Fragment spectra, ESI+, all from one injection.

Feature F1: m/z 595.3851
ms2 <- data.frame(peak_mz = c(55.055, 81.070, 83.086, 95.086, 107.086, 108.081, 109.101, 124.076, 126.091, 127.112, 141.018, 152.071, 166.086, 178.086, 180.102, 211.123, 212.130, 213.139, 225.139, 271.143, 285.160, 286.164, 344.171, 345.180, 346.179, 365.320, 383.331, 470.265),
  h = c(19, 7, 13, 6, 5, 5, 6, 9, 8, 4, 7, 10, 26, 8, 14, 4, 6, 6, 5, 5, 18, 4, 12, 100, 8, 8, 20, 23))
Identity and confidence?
Ion formula C33H55O9+; adduct and structure open. This scan alone may not settle the call. Much of the strong signal is not assigned to this ion. Observed at 161 s.

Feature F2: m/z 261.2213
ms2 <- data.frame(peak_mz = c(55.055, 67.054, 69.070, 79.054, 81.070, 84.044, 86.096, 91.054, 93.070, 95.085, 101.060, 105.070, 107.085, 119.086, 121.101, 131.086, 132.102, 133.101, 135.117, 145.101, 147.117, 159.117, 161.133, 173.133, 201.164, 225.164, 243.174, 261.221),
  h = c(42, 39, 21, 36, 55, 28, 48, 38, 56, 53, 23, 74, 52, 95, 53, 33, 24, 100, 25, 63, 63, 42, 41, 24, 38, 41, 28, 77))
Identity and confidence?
Small ions: 173.133 C13H17+, 161.133 C12H17+, 159.117 C12H15+, 147.117 C11H15+, 145.101 C11H13+, 135.117 C10H15+, 133.101 C10H13+, 131.086 C10H11+, 121.101 C9H13+, 119.086 C9H11+, 107.085 C8H11+, 105.070 C8H9+, 95.085 C7H11+, 93.070 C7H9+, 91.054 C7H7+, 81.070 C6H9+, 79.054 C6H7+, 69.070 C5H9+, 67.054 C5H7+, 55.055 C4H7+. Observed at 161 s.

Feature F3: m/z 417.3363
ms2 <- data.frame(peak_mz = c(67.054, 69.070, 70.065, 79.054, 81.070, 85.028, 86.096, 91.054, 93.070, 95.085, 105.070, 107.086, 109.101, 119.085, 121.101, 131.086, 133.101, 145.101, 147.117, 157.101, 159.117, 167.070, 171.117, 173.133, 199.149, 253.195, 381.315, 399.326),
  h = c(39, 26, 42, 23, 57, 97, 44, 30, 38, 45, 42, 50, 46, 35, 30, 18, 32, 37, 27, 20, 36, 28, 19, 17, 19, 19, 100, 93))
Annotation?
Mass differences fit H2O to 399.326, 2 H2O to 381.315. Small ions: 173.133 C13H17+, 171.117 C13H15+, 159.117 C12H15+, 157.101 C12H13+, 147.117 C11H15+, 145.101 C11H13+, 133.101 C10H13+, 131.086 C10H11+, 121.101 C9H13+, 119.085 C9H11+, 109.101 C8H13+, 107.086 C8H11+, 105.070 C8H9+, 95.085 C7H11+, 93.070 C7H9+, 91.054 C7H7+, 86.096 C5H12N+, 85.028 C4H5O2+, 81.070 C6H9+, 79.054 C6H7+, 70.065 C4H8N+, 69.070 C5H9+, 67.054 C5H7+. Observed at 161 s.

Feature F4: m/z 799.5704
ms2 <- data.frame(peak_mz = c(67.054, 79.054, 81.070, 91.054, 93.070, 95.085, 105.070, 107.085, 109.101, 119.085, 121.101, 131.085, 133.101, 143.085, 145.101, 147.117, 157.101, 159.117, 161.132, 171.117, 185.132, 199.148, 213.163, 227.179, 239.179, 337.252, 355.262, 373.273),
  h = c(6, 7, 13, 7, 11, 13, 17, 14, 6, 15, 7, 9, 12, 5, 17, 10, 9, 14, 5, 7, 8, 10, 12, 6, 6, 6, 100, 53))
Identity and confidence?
Small ions: 171.117 C13H15+, 161.132 C12H17+, 159.117 C12H15+, 157.101 C12H13+, 147.117 C11H15+, 145.101 C11H13+, 143.085 C11H11+, 133.101 C10H13+, 131.085 C10H11+, 121.101 C9H13+, 119.085 C9H11+, 109.101 C8H13+, 107.085 C8H11+, 105.070 C8H9+, 95.085 C7H11+, 93.070 C7H9+, 91.054 C7H7+, 81.070 C6H9+, 79.054 C6H7+, 67.054 C5H7+. Observed at 162 s.

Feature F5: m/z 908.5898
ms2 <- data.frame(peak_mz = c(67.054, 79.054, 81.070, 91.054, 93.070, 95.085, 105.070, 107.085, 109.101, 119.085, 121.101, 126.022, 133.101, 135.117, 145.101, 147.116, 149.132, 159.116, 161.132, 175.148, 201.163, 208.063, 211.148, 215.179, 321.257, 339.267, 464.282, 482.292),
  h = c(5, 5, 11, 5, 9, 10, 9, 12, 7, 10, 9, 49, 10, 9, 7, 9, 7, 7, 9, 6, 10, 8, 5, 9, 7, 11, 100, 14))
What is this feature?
Small ions: 161.132 C12H17+, 159.116 C12H15+, 149.132 C11H17+, 147.116 C11H15+, 145.101 C11H13+, 135.117 C10H15+, 133.101 C10H13+, 121.101 C9H13+, 119.085 C9H11+, 109.101 C8H13+, 107.085 C8H11+, 105.070 C8H9+, 95.085 C7H11+, 93.070 C7H9+, 91.054 C7H7+, 81.070 C6H9+, 67.054 C5H7+. Observed at 162 s.

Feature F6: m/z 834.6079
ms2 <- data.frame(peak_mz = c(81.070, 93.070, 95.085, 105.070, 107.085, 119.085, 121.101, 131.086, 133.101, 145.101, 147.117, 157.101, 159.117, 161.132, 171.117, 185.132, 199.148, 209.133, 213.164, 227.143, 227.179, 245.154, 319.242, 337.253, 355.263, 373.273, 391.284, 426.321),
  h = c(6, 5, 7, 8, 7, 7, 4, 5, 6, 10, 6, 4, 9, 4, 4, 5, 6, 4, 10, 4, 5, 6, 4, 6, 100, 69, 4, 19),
  ann = c("C6H9+", "C7H9+", "C7H11+", "C8H9+", "C8H11+", "C9H11+", NA, "C10H11+", "C10H13+", "C11H13+", "C11H15+", "C12H13+", "C12H15+", NA, NA, "C14H17+", "C15H19+", NA, "C16H21+", NA, "C17H23+", "C16H21O2+", "C24H31+", "C24H33O+", "C24H35O2+", "C24H37O3+", "C24H39O4+", "C24H44NO5+"))
Annotation?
Tentatively cholic acid, CC(CCC(=O)O)C1CCC2C3C(O)CC4CC(O)CCC4(C)C3CC(O)C12C (C24H40O5, [2M+NH4]+). Likely class: Steroids and steroid derivatives. This ion alone may not settle the call. Observed at 163 s.

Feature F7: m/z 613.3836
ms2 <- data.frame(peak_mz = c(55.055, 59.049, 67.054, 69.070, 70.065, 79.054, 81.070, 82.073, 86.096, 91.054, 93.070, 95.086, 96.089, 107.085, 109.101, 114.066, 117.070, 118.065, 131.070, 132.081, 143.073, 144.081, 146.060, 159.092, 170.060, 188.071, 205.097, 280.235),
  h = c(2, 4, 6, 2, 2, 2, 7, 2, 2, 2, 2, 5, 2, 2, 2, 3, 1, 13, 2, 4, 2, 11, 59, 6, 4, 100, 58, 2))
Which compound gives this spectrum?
Candidate ion formulas, none certain: C35H53N2O7+ (score 0.15, explains 94%). Small ions: 159.092 C10H11N2+, 144.081 C10H10N+, 118.065 C8H8N+, 95.086 C7H11+, 81.070 C6H9+, 67.054 C5H7+. Observed at 166 s.

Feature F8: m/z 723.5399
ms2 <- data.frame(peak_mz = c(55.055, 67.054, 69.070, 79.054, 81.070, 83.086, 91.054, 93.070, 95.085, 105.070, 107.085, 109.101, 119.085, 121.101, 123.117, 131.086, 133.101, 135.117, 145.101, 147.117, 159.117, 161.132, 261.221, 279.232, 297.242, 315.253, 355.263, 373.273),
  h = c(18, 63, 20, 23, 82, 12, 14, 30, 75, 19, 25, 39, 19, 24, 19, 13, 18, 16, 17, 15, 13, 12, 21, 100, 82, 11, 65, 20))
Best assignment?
Candidate ion formulas, none certain: C42H75O9+ (score 0.87, explains 100%). The first would be C42H74O9 as [M+H]+. Assuming C42H75O9+: main product ions: 373.273 C24H37O3+, 355.263 C24H35O2+, 315.253 C18H35O4+, 297.242 C18H33O3+, 279.232 C18H31O2+, 261.221 C18H29O+, 161.132 C12H17+, 159.117 C12H15+, 147.117 C11H15+, 145.101 C11H13+, 135.117 C10H15+, 133.101 C10H13+, 131.086 C10H11+, 123.117 C9H15+, 121.101 C9H13+, 119.085 C9H11+, 109.101 C8H13+, 107.085 C8H11+, 105.070 C8H9+, 95.085 C7H11+, 93.070 C7H9+, 91.054 C7H7+, 83.086 C6H11+, 81.070 C6H9+, 79.054 C6H7+, 69.070 C5H9+, 67.054 C5H7+, 55.055 C4H7+. Observed at 166 s.

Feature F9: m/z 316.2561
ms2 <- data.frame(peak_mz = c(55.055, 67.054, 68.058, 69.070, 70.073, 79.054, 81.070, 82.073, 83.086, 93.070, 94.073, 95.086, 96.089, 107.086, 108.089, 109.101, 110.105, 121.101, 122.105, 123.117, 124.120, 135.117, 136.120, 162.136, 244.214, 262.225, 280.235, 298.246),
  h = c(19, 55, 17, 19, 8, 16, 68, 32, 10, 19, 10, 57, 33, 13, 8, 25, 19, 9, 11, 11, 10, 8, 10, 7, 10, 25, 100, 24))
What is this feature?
Ion C18H35O4+, likely [M+H]+ of C18H34O4; structure open. What was isolated is the M+1 isotope of that ion. Observed at 166 s.

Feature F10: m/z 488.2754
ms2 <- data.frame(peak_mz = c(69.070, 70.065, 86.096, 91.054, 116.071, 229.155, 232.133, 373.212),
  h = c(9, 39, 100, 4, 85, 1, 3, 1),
  ann = c("C5H9+", "C4H8N+", "C5H12N+", NA, "C5H10NO2+", NA, NA, NA))
What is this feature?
Best ion formula, uncertain: C26H38N3O6+. Likely class: Carboxylic acids and derivatives. Observed at 166 s.

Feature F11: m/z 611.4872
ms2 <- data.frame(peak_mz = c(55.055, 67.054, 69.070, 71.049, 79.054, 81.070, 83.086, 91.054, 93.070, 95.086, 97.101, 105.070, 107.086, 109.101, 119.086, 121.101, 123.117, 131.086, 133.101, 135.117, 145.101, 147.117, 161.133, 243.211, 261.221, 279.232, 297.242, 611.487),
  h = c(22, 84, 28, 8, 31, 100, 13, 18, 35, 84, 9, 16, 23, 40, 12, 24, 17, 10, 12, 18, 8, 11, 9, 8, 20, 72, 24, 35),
  ann = c("C4H7+", "C5H7+", "C5H9+", "C4H7O+", "C6H7+", "C6H9+", "C6H11+", "C7H7+", "C7H9+", "C7H11+", "C7H13+", "C8H9+", "C8H11+", "C8H13+", "C9H11+", "C9H13+", "C9H15+", "C10H11+", "C10H13+", "C10H15+", "C11H13+", "C11H15+", "C12H17+", "C18H27+", "C18H29O+", "C18H31O2+", "C18H33O3+", "C36H67O7+ precursor"))
What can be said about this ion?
Best ion formula, uncertain: C36H67O7+. Observed at 167 s.
Chance of each structure for C36H68O8 [M+H-H2O]+: CCCCCC=CCC(O)C(O)CCCCCCCC(=O)OC(CCCCCCCC(=O)O)C(O)CCCCCCCCO (in silico) (0.07); CCCCCC=CCC(O)C(O)CCCCCCCC(=O)OC(CCCCCCCC(=O)O)C(O)CC(O)CCCCCC (in silico) (0.06); none of these (0.87)

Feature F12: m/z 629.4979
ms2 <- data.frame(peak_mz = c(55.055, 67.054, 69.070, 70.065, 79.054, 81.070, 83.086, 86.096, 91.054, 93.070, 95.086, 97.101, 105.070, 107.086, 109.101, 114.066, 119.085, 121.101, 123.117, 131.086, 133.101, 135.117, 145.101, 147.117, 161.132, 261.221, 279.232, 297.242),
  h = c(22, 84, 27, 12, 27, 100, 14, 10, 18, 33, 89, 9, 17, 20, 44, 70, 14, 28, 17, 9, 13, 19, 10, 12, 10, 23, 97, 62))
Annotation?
Small ions: 161.132 C12H17+, 147.117 C11H15+, 145.101 C11H13+, 135.117 C10H15+, 133.101 C10H13+, 131.086 C10H11+, 123.117 C9H15+, 121.101 C9H13+, 119.085 C9H11+, 114.066 C4H8N3O+, 109.101 C8H13+, 107.086 C8H11+, 105.070 C8H9+, 97.101 C7H13+, 95.086 C7H11+, 93.070 C7H9+, 91.054 C7H7+, 86.096 C5H12N+, 83.086 C6H11+, 81.070 C6H9+, 79.054 C6H7+, 70.065 C4H8N+, 69.070 C5H9+, 67.054 C5H7+, 55.055 C4H7+. Observed at 167 s.

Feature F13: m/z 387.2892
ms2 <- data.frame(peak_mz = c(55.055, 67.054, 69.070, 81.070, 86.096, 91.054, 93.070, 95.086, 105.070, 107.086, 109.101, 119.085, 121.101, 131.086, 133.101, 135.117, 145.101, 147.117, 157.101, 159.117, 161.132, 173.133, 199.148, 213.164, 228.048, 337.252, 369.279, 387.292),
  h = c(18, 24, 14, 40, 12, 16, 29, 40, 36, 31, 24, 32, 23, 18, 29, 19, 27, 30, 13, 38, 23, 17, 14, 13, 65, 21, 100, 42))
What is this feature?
Mass differences fit H2O to 369.279. Small ions: 173.133 C13H17+, 161.132 C12H17+, 159.117 C12H15+, 157.101 C12H13+, 147.117 C11H15+, 145.101 C11H13+, 135.117 C10H15+, 133.101 C10H13+, 131.086 C10H11+, 121.101 C9H13+, 119.085 C9H11+, 109.101 C8H13+, 107.086 C8H11+, 105.070 C8H9+, 95.086 C7H11+, 93.070 C7H9+, 91.054 C7H7+, 86.096 C5H12N+, 81.070 C6H9+, 69.070 C5H9+, 67.054 C5H7+, 55.055 C4H7+. Observed at 168 s.

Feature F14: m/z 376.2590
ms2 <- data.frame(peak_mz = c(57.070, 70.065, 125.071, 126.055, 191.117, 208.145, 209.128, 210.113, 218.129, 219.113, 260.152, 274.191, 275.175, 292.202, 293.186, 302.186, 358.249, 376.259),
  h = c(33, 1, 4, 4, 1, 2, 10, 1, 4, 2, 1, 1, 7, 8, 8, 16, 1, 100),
  ann = c("C4H9+", NA, "C6H9N2O+", "C6H8NO2+", NA, "C11H18N3O+", "C11H17N2O2+", NA, "C12H16N3O+", "C12H15N2O2+", NA, NA, "C16H23N2O2+", "C16H26N3O2+ (loss of C5H8O)", "C16H25N2O3+ (loss of C5H9N)", "C17H24N3O2+ (loss of C4H10O)", NA, "C21H34N3O3+ precursor"))
What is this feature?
Likely CC(C)(C)C(=O)Nc1cc(NC(=O)C(C)(C)C)cc(NC(=O)C(C)(C)C)c1 (C21H33N3O3, [M+H]+). Likely class: Benzene and substituted derivatives. Observed at 168 s.
Chance of each structure for C21H33N3O3 [M+H]+: CC(C)(C)C(=O)Nc1cc(NC(=O)C(C)(C)C)cc(NC(=O)C(C)(C)C)c1 (0.75); none of these (0.25)

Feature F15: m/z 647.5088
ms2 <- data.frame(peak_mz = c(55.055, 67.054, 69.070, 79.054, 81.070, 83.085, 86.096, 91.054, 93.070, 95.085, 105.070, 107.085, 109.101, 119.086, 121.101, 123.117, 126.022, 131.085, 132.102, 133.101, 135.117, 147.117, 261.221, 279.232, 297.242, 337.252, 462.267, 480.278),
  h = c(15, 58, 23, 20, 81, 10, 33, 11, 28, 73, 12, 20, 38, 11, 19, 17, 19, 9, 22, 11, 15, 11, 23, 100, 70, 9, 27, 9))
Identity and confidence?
Small ions: 147.117 C11H15+, 135.117 C10H15+, 133.101 C10H13+, 132.102 C6H14NO2+, 131.085 C10H11+, 123.117 C9H15+, 121.101 C9H13+, 119.086 C9H11+, 109.101 C8H13+, 107.085 C8H11+, 105.070 C8H9+, 95.085 C7H11+, 93.070 C7H9+, 91.054 C7H7+, 86.096 C5H12N+, 83.085 C6H11+, 81.070 C6H9+, 79.054 C6H7+, 69.070 C5H9+, 67.054 C5H7+, 55.055 C4H7+. Observed at 168 s.

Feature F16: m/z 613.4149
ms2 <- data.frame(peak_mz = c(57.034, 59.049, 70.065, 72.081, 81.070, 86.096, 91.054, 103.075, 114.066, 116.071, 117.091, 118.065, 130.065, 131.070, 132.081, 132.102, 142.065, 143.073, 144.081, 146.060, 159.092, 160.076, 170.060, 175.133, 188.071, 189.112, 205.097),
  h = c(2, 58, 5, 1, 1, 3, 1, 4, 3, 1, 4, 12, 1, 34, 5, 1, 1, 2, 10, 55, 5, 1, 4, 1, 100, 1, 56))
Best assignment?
Best ion formula, uncertain: C30H61O12+. This scan alone may not settle the call. Much of the strong signal is not assigned to this ion. Observed at 168 s.

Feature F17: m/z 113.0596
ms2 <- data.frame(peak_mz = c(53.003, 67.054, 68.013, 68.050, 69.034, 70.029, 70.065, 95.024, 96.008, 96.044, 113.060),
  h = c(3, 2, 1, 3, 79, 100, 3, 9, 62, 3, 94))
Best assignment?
Ion formula C6H9O2+; adduct and structure open. Observed at 170 s.

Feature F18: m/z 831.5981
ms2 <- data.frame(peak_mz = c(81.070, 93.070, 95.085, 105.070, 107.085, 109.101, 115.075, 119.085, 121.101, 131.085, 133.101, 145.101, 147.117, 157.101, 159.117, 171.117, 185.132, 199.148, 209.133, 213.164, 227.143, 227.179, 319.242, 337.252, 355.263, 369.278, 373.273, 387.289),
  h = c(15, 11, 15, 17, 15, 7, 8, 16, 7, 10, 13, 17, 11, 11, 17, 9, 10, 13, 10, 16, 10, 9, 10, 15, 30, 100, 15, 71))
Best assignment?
Small ions: 171.117 C13H15+, 159.117 C12H15+, 157.101 C12H13+, 147.117 C11H15+, 145.101 C11H13+, 133.101 C10H13+, 131.085 C10H11+, 121.101 C9H13+, 119.085 C9H11+, 115.075 C6H11O2+, 109.101 C8H13+, 107.085 C8H11+, 105.070 C8H9+, 95.085 C7H11+, 93.070 C7H9+, 81.070 C6H9+. Observed at 171 s.

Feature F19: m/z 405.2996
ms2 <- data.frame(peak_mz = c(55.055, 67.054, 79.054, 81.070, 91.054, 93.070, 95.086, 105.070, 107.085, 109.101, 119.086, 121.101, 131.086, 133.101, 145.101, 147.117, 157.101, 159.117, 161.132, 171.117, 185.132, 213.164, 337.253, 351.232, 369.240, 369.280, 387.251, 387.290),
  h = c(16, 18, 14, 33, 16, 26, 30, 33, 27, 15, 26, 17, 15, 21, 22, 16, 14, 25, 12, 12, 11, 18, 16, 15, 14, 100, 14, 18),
  ann = c("C4H7+", "C5H7+", "C6H7+", "C6H9+", "C7H7+", "C7H9+", "C7H11+", "C8H9+", "C8H11+", "C8H13+", "C9H11+", "C9H13+", "C10H11+", "C10H13+", "C11H13+", "C11H15+", "C12H13+", "C12H15+", "C12H17+", "C13H15+", "C14H17+", "C16H21+", "C24H33O+ (loss of CH8O3)", NA, NA, "C25H37O2+ (loss of 2 H2O)", NA, "C25H39O3+ (loss of H2O)"))
Best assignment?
Likely COC(=O)CCC(C)C1CCC2C3CC(=O)C4CC(O)CCC4(C)C3CCC12C or a close isomer (C25H40O4, [M+H]+). Likely class: Steroids and steroid derivatives. Observed at 171 s.
Chance of each structure for C25H40O4 [M+H]+: COC(=O)CCC(C)C1CCC2C3CC(=O)C4CC(O)CCC4(C)C3CCC12C (0.18); COC(=O)CCC(C)C1CCC2C3C(=O)CC4CC(O)CCC4(C)C3CCC12C (0.11); COC(=O)CCC(C)C1CCC2C3CCC4CC(O)CCC4(C)C34OC4CC12C (0.06); COC(=O)CCC(C)C1CCC2C3CCC4COC(=O)CCC4(C)C3CCC12C (0.03); COC(=O)CCC(C)C1CCC2C3CCC4CC(=O)CCC4(C)C3CC(O)C12C (0.03); none of these (0.59)

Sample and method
Organism: Mus musculus
Acquired on: Q Exactive
Study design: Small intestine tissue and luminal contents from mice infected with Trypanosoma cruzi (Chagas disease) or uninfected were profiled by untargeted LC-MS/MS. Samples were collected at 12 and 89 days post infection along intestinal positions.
Sample metadata: time: 89 days post infection; material: small intestine contents; method: C8 reverse phase, positive mode, Q Exactive ddMS2; treatment: Trypanosoma cruzi infection
Dataset: Mice GIMap Small-Intestine Positive
